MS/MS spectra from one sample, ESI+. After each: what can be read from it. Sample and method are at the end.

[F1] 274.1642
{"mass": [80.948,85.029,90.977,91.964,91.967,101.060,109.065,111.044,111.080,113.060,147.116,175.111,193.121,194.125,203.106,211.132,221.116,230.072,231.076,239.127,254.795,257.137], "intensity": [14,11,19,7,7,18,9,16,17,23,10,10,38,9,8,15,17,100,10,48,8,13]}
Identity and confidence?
Tentative composition C13H24NO5+. Another ion of the same compound would help confirm this. Elutes at 172 s.
Peak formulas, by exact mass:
85.029 C4H5O2+
101.060 C5H9O2+
109.065 C7H9O+
111.044 C6H7O2+
111.080 C7H11O+
113.060 C6H9O2+
147.116 C11H15+
175.111 C12H15O+ (CH9NO4 lost)
193.121 C12H17O2+ (CH7NO3 lost)
203.106 C13H15O2+ (H9NO3 lost)
211.132 C12H19O3+ (CH5NO2 lost)
221.116 C13H17O3+ (2 H2O + NH3 lost)
239.127 C13H19O4+ (H2O + NH3 lost)

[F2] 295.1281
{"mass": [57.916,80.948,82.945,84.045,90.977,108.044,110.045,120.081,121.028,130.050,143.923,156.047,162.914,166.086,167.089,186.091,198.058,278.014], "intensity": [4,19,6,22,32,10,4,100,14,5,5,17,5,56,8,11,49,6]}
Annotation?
Tentatively Glutamylphenylalanine, NC(CCC(=O)NC(Cc1ccccc1)C(=O)O)C(=O)O or a related isomer (C14H18N2O5, [M+H]+). Likely class: Carboxylic acids and derivatives. Elutes at 97 s.
Structure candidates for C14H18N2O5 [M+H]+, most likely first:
47% Glutamylphenylalanine, NC(CCC(=O)NC(Cc1ccccc1)C(=O)O)C(=O)O
53% not listed
Peak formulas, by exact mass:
84.045 C4H6NO+
108.044 C6H6NO+
120.081 C8H10N+
121.028 C7H5O2+
130.050 C5H8NO3+
166.086 C9H12NO2+
186.091 C12H12NO+

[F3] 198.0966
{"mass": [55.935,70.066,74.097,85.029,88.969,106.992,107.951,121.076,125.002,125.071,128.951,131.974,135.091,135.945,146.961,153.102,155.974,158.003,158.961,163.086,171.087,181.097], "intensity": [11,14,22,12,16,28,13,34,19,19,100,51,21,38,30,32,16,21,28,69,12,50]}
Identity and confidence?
Tentative composition C6H16NO6+. This scan alone may not settle the call. Much of the strong signal is not assigned to this ion. Elutes at 27 s.

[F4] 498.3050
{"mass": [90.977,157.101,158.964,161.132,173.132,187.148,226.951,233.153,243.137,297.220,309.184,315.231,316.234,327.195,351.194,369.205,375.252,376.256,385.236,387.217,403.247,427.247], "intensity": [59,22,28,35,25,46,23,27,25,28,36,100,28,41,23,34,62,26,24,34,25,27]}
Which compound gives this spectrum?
Likely formula C26H40O8 ([M+NH4]+, ion C26H44NO8+). Elutes at 207 s.
Peak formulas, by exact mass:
157.101 C12H13+
161.132 C12H17+
173.132 C13H17+
187.148 C14H19+
233.153 C15H21O2+
243.137 C16H19O2+
315.231 C21H31O2+
351.194 C23H27O3+
369.205 C23H29O4+
375.252 C23H35O4+
385.236 C24H33O4+
387.217 C23H31O5+
403.247 C24H35O5+ (C2H9NO3 lost)
427.247 C26H35O5+ (H9NO3 lost)

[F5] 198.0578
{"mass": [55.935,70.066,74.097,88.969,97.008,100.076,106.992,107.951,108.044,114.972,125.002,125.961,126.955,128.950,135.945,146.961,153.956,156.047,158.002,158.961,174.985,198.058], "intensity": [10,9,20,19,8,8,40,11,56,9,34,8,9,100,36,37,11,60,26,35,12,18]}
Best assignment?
Tentative composition C9H12NO2S+. Much of the strong signal is not assigned to this ion. Elutes at 89 s.

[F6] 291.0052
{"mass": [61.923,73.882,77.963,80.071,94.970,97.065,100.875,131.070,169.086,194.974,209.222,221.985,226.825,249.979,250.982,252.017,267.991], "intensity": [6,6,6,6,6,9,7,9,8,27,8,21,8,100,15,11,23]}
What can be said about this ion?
Likely inorganic or metal-containing ion. Elutes at 149 s.

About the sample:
Organism: Homo sapiens
MS platform: Q Exactive
Study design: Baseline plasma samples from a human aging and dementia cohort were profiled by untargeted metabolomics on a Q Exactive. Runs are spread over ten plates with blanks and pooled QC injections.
Run details: material: blood plasma
Project: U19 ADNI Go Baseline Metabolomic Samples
Tags: plasma
